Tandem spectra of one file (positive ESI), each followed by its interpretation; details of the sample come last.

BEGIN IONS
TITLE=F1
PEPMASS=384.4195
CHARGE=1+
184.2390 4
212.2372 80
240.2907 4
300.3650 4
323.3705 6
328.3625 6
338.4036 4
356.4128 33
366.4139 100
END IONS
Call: Tentative composition C25H54NO+. Elutes at 2764 s.

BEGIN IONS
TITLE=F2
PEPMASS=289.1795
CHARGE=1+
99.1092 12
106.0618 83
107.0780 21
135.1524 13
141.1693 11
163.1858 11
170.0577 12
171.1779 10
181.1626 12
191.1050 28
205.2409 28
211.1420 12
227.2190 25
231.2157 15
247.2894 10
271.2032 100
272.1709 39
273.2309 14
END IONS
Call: Tentative composition C18H25O3+. Some main peaks are unassigned, so the spectrum may be mixed. Elutes at 2757 s.

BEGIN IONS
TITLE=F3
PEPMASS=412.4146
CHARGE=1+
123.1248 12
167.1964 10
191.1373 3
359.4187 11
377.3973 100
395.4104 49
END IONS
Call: Tentative composition C26H54NO2+. This scan alone may not settle the call. Some main peaks are unassigned, so the spectrum may be mixed. Elutes at 2797 s.

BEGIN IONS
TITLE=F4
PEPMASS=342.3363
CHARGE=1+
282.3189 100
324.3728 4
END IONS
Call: The ion is C21H44NO2+. Some main peaks are unassigned, so the spectrum may be mixed. Elutes at 2756 s.

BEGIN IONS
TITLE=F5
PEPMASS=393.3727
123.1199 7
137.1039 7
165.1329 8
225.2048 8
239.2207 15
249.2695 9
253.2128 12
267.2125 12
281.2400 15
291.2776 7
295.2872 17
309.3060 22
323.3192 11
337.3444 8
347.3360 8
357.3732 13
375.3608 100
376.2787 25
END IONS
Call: Tentative composition C26H49O2+. Some main peaks are unassigned, so the spectrum may be mixed. Elutes at 2768 s.

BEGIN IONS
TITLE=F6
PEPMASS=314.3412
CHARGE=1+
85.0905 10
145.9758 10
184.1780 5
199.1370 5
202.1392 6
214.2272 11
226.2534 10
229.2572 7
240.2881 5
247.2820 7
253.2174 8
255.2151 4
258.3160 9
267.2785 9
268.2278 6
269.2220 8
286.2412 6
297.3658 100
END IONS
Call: Tentative composition C20H44NO+. Some main peaks are unassigned, so the spectrum may be mixed. Elutes at 2734 s.

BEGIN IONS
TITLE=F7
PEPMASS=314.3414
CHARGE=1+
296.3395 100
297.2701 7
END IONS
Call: Tentative composition C20H44NO+. Elutes at 2796 s.

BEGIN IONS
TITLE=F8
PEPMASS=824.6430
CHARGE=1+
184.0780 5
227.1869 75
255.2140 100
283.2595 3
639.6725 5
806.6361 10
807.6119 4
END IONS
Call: The ion is C44H90NO12+. This scan alone may not settle the call. Some main peaks are unassigned, so the spectrum may be mixed. Elutes at 2738 s.

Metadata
Species: Homo sapiens
Acquired on: LTQ Orbitrap Velos
Extract: MPLEx chloroform phase (lipids)
Material: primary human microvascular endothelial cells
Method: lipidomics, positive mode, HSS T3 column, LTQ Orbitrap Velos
Treatment: icMERS-CoV infection
Time: 24 h
Study: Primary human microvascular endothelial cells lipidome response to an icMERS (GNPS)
